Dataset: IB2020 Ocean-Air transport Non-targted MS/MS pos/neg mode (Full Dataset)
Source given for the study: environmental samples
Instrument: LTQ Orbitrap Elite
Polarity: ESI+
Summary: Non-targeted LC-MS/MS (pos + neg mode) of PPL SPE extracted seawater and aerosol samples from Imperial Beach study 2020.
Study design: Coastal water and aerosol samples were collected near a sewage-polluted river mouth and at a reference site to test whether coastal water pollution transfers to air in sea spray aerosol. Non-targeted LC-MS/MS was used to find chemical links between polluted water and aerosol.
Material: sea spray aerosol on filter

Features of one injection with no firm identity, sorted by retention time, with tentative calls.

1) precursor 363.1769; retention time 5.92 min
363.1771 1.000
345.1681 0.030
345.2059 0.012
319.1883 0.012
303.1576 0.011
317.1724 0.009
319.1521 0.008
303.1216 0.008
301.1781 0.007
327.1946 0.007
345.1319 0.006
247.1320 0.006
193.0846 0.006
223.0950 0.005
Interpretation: C18H28NaO6+; most likely C18H28O6 as [M+Na]+. No structure assigned.

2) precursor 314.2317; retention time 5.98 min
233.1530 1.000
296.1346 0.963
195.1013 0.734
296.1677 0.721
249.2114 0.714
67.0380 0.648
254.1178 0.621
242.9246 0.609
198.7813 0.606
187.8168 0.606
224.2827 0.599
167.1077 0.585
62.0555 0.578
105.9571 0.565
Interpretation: Tentative composition C17H32NO4+.

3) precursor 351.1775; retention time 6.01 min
351.1752 1.000 C17H28NaO6+ (precursor)
333.1661 0.054 C17H26NaO5+
291.1551 0.036 C15H24NaO4+
319.1495 0.030 C16H24NaO5+
305.1721 0.026 C16H26NaO4+
279.1194 0.024 C13H20NaO5+
249.1098 0.022 C12H18NaO4+
333.2022 0.021
221.1144 0.021 C11H18NaO3+
223.0935 0.021 C10H16NaO4+
207.0996 0.020
333.1292 0.018
209.0783 0.017 C9H14NaO4+
179.0681 0.016 C8H12NaO3+
Interpretation: Tentative composition C17H28NaO6+. A better scan would help confirm this.

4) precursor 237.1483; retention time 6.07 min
237.1472 1.000 C14H21O3+ (precursor)
219.1374 0.540 C14H19O2+
111.0454 0.176
177.1271 0.145 C12H17O+
121.1008 0.132 C9H13+
191.1425 0.124 C13H19O+
201.1268 0.117 C14H17O+
159.1165 0.099 C12H15+
179.1064 0.098 C11H15O2+
173.1322 0.073 C13H17+
191.1065 0.059 C12H15O2+
219.1021 0.057
177.0907 0.056 C11H13O2+
167.1065 0.053 C10H15O2+
Interpretation: C14H21O3+; most likely C14H20O3 as [M+H]+. No structure assigned.

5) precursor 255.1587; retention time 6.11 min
219.1378 1.000 C14H19O2+
237.1462 0.763
255.1566 0.481 C14H23O4+ (precursor)
227.1070 0.432
209.1525 0.343 C13H21O2+
201.1278 0.274 C14H17O+
191.1425 0.263 C13H19O+
195.1377 0.256 C12H19O2+
237.1271 0.242
209.1161 0.241 C12H17O3+
213.0910 0.231
213.1268 0.228
227.0703 0.224
219.0999 0.224
Interpretation: C14H23O4+; most likely C14H22O4 as [M+H]+. No structure assigned.

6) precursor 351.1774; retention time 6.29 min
351.1775 1.000 C17H28NaO6+ (precursor)
291.1570 0.078
333.1675 0.050 C17H26NaO5+
333.2040 0.037
305.1725 0.033 C16H26NaO4+
319.1506 0.029 C16H24NaO5+
289.1775 0.017 C16H26NaO3+
207.0990 0.017 C10H16NaO3+
291.1209 0.016
249.1090 0.016 C12H18NaO4+
193.0838 0.015 C9H14NaO3+
263.1263 0.015 C15H19O4+
277.1404 0.015 C14H22NaO4+
221.1150 0.015 C11H18NaO3+
Interpretation: Tentative composition C17H28NaO6+. A better scan would help confirm this.

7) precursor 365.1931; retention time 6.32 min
365.1937 1.000 C18H30NaO6+ (precursor)
347.1822 0.078 C18H28NaO5+
193.0829 0.044 C9H14NaO3+
251.1247 0.035 C12H20NaO4+
305.1366 0.028
277.1406 0.027 C14H22NaO4+
303.1938 0.026
263.1259 0.021
305.1729 0.021 C18H25O4+
321.1673 0.019 C16H26NaO5+
333.1312 0.018
221.1157 0.017 C13H17O3+
235.1293 0.016 C12H20NaO3+
319.1897 0.016
Interpretation: Tentative composition C18H30NaO6+.

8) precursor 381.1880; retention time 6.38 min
381.1865 1.000 C18H30NaO7+ (precursor)
363.1764 0.067 C18H28NaO6+
321.1660 0.063 C16H26NaO5+
349.1607 0.046 C17H26NaO6+
209.0782 0.046 C9H14NaO4+
195.0993 0.044 C9H16NaO3+
237.1095 0.043 C11H18NaO4+
291.1927 0.034 C16H28NaO3+
293.1372 0.032 C16H21O5+
207.0996 0.032
363.2136 0.030
239.0888 0.029 C10H16NaO5+
179.0675 0.028 C8H12NaO3+
279.1201 0.028 C13H20NaO5+
Interpretation: Tentative composition C18H30NaO7+.

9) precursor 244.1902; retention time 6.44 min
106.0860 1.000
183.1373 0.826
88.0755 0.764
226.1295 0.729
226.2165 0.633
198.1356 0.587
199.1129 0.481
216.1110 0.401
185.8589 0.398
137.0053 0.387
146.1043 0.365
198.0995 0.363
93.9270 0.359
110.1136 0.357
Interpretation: C13H26NO3+; most likely C13H25NO3 as [M+H]+. No structure assigned.

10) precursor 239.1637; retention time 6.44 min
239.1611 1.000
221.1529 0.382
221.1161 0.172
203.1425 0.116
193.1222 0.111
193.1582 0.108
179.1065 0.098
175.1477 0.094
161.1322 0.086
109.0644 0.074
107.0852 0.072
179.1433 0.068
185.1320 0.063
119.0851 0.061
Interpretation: Precursor loses H2O to 221.1529, 2 H2O to 203.1425, CH2O2 to 193.1582, C2H6O to 193.1222. By mass alone: 161.1322 C12H17+, 119.0851 C9H11+, 109.0644 C7H9O+, 107.0852 C8H11+. No formula scored well. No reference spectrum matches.

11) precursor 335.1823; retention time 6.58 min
335.1807 1.000 C17H28NaO5+ (precursor)
123.0437 0.081 C7H7O2+
317.1718 0.031 C17H26NaO4+
177.0902 0.017 C11H13O2+
289.1778 0.016
275.1624 0.016 C17H23O3+
275.1259 0.014
207.1005 0.014 C12H15O3+
317.2087 0.014
277.1413 0.012
153.0909 0.011 C9H13O2+
299.1627 0.010
317.1365 0.009
271.1684 0.009
Interpretation: Tentative composition C17H28NaO5+. This ion alone may not settle the call.

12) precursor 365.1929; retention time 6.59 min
365.1911 1.000 C18H30NaO6+ (precursor)
347.1809 0.064 C18H28NaO5+
305.1711 0.039 C16H26NaO4+
275.1609 0.023 C15H24NaO3+
195.0994 0.022 C9H16NaO3+
319.1871 0.022 C17H28NaO4+
239.0885 0.021 C10H16NaO5+
305.1353 0.019 C15H22NaO5+
193.0842 0.019
207.0988 0.017 C10H16NaO3+
333.1645 0.016
237.1083 0.016 C11H18NaO4+
347.2195 0.016
249.1095 0.016 C12H18NaO4+
Interpretation: Tentative composition C18H30NaO6+.

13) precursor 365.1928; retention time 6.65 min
365.1922 1.000 C18H30NaO6+ (precursor)
241.1195 0.098
347.1823 0.065 C18H28NaO5+
305.1719 0.044 C16H26NaO4+
333.1664 0.024 C17H26NaO5+
319.1870 0.022 C17H28NaO4+
263.1248 0.019 C13H20NaO4+
277.1421 0.019 C16H21O4+
221.1151 0.017 C11H18NaO3+
265.1037 0.017 C12H18NaO5+
275.1615 0.017 C15H24NaO3+
193.0841 0.016
209.0782 0.016 C9H14NaO4+
303.1922 0.016 C17H28NaO3+
Interpretation: Tentative composition C18H30NaO6+.

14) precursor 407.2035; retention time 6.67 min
407.2018 1.000 C20H32NaO7+ (precursor)
347.1832 0.100
389.1920 0.045 C20H30NaO6+
389.2294 0.035
375.1771 0.035 C19H28NaO6+
363.2142 0.032 C19H32NaO5+
223.0941 0.030 C10H16NaO4+
237.1089 0.029 C11H18NaO4+
333.1690 0.028 C19H25O5+
249.1103 0.027
349.1957 0.026
209.0779 0.026 C9H14NaO4+
361.1982 0.026 C19H30NaO5+
251.1230 0.025
Interpretation: C20H32NaO7+; most likely C20H32O7 as [M+Na]+. No structure assigned.

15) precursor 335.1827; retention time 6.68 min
335.1819 1.000 C17H28NaO5+ (precursor)
317.1725 0.033 C17H26NaO4+
275.1619 0.014 C15H24NaO3+
317.2097 0.011
289.1789 0.011
299.1629 0.011
271.1674 0.010
275.1267 0.009
207.1002 0.007 C12H15O3+
291.1565 0.007 C15H24NaO4+
317.1369 0.007
299.1991 0.007
261.1477 0.007 C16H21O3+
277.1409 0.006 C14H22NaO4+
Interpretation: Tentative composition C17H28NaO5+. The call may need more than this one scan.

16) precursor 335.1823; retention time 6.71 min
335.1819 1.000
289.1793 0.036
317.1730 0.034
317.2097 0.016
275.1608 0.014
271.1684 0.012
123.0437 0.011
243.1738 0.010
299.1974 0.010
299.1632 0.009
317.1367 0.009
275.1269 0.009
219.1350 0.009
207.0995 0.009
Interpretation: Tentative composition C17H28NaO5+. The call may need more than this one scan.

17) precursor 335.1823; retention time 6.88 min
335.1821 1.000 C17H28NaO5+ (precursor)
317.1723 0.037 C17H26NaO4+
273.1828 0.019
275.1623 0.019 C17H23O3+
289.1778 0.019
317.2086 0.018
259.1320 0.010
261.1470 0.010 C16H21O3+
271.1678 0.010
277.1417 0.009
299.1620 0.009
259.1665 0.008 C15H24NaO2+
275.1282 0.007
121.1008 0.007 C9H13+
Interpretation: Tentative composition C17H28NaO5+. A better scan would help confirm this.

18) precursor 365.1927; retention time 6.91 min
365.1933 1.000 C18H30NaO6+ (precursor)
305.1725 0.070 C16H26NaO4+
347.1835 0.059
251.0880 0.027 C11H16NaO5+
347.2205 0.023
307.1508 0.022 C15H24NaO5+
333.1678 0.022
277.1411 0.021 C14H22NaO4+
291.1557 0.020 C15H24NaO4+
319.1889 0.018
263.1260 0.018
221.1140 0.018 C11H18NaO3+
207.0987 0.017 C10H16NaO3+
193.0832 0.017 C9H14NaO3+
Interpretation: Tentative composition C18H30NaO6+.

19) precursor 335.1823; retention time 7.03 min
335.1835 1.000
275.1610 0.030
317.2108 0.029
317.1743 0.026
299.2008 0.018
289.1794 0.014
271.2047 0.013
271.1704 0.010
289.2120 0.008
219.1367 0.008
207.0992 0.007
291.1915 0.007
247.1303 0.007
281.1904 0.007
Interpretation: Ion formula C17H28NaO5+; adduct and structure open.

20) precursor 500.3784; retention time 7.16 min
117.0906 1.000 C6H13O2+
59.0488 0.676 C3H7O+
175.1324 0.275 C9H19O3+
233.1792 0.077
115.0750 0.066 C6H11O2+
99.0799 0.060 C6H11O+
57.0331 0.042 C3H5O+
101.0953 0.038
135.1018 0.036
223.0986 0.028
209.0822 0.027
237.1138 0.022
73.0278 0.021
165.0534 0.021
Interpretation: Likely PPG (8), CC(O)COC(C)COC(C)COC(C)COC(C)COC(C)COC(C)COC(C)CO (C24H50O9, [M+NH4]+). Class: Organooxygen compounds.
Structure candidates for C24H50O9 [M+NH4]+, most likely first: PPG (8), CC(O)COC(C)COC(C)COC(C)COC(C)COC(C)COC(C)COC(C)CO (0.71) | CC(O)COC(C)COC(C)COC(C)COCC(C)OCC(C)OCC(C)OCC(C)O (0.06) | other (0.23)

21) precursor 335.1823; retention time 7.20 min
335.1833 1.000 C17H28NaO5+ (precursor)
317.2108 0.037
317.1741 0.032
275.1631 0.028 C17H23O3+
259.1667 0.027 C15H24NaO2+
289.1793 0.027
277.1401 0.026 C14H22NaO4+
289.2141 0.020
271.1696 0.015
291.1930 0.013 C16H28NaO3+
299.1645 0.013
299.2002 0.012
193.0840 0.012
303.1577 0.012
Interpretation: Tentative composition C17H28NaO5+. A better scan would help confirm this.

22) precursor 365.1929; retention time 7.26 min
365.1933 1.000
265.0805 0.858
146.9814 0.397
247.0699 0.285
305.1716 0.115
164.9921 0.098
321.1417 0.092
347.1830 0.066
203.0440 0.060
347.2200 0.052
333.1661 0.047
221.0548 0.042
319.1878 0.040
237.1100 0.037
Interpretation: Tentative composition C18H30NaO6+. A better scan would help confirm this.

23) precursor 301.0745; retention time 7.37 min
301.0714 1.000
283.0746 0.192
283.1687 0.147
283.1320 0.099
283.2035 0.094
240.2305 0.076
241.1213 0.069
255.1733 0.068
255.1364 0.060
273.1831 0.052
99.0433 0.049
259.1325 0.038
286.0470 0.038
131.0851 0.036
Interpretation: By mass alone: 131.0851 C10H11+. No formula scored well. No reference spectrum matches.

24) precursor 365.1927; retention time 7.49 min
365.1913 1.000 C18H30NaO6+ (precursor)
305.1712 0.078 C16H26NaO4+
347.1814 0.049 C18H28NaO5+
319.1869 0.043 C17H28NaO4+
347.2192 0.040
265.1407 0.038 C13H22NaO4+
223.0934 0.035 C10H16NaO4+
207.0990 0.030 C10H16NaO3+
279.1190 0.030 C13H20NaO5+
221.1144 0.028 C11H18NaO3+
251.1251 0.028 C12H20NaO4+
333.1679 0.025
237.1085 0.024 C11H18NaO4+
235.1288 0.023 C12H20NaO3+
Interpretation: Tentative composition C18H30NaO6+.

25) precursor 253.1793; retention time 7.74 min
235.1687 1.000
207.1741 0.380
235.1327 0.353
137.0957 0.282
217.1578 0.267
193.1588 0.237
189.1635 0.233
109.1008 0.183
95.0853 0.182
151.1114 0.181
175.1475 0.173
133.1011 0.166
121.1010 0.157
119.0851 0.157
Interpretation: Precursor loses H2O to 235.1687, 2 H2O to 217.1578, CH2O2 to 207.1741, C2H4O2 to 193.1588. By mass alone: 151.1114 C10H15O+, 137.0957 C9H13O+, 133.1011 C10H13+, 121.1010 C9H13+, 119.0851 C9H11+, 109.1008 C8H13+, 95.0853 C7H11+. No formula scored well. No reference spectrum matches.

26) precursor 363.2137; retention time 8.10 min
363.2140 1.000 C19H32NaO5+ (precursor)
275.1973 0.079 C16H28NaO2+
345.2040 0.064
301.2128 0.033 C18H30NaO2+
317.2101 0.022
345.2419 0.022
303.1935 0.015 C19H27O3+
305.2086 0.013 C17H30NaO3+
207.0981 0.012 C10H16NaO3+
319.1883 0.011
327.2310 0.010
221.1155 0.010
303.1574 0.009
327.1960 0.009
Interpretation: Tentative composition C19H32NaO5+.

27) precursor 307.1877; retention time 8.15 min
307.1881 1.000 C16H28NaO4+ (precursor)
289.1797 0.082
59.0498 0.072 C3H7O+
247.1676 0.058 C16H23O2+
289.2156 0.042
261.1842 0.033
271.1694 0.028
117.0904 0.022 C6H13O2+
59.0468 0.021
173.1533 0.019 C10H21O2+
115.1114 0.017 C7H15O+
185.1357 0.017
121.1008 0.017 C9H13+
243.1740 0.016
Interpretation: C16H28NaO4+; most likely C16H28O4 as [M+Na]+. No structure assigned. A better scan would help confirm this.

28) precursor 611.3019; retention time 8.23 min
611.3016 1.000 C29H48NaO12+ (precursor)
423.1978 0.715 C20H32NaO8+
437.2133 0.384 C21H34NaO8+
211.0936 0.298 C9H16NaO4+
424.2009 0.146
197.0779 0.129 C8H14NaO4+
227.1271 0.098 C12H19O4+
438.2169 0.079
213.1116 0.050 C11H17O4+
401.2172 0.037 C20H33O8+
189.1115 0.027
249.1092 0.024
212.0970 0.022
415.2314 0.020
Interpretation: Tentative composition C29H48NaO12+.

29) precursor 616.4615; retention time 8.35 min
117.0906 1.000 C6H13O2+
59.0488 0.755 C3H7O+
175.1324 0.240 C9H19O3+
115.0750 0.093 C6H11O2+
233.1791 0.075
57.0332 0.052 C3H5O+
99.0796 0.045 C6H11O+
101.0955 0.038
135.1018 0.029
73.0275 0.023
157.1227 0.022
87.0434 0.022
Interpretation: Likely PPG (10), CC(O)COC(C)COC(C)COC(C)COC(C)COC(C)COC(C)COC(C)COC(C)COC(C)CO (C30H62O11, [M+NH4]+). Class: Organooxygen compounds.
Structure candidates for C30H62O11 [M+NH4]+, most likely first: PPG (10), CC(O)COC(C)COC(C)COC(C)COC(C)COC(C)COC(C)COC(C)COC(C)COC(C)CO (0.81) | CC(O)COC(C)COC(C)COC(C)COC(C)COCC(C)OCC(C)OCC(C)OCC(C)OCC(C)O (0.06) | other (0.13)
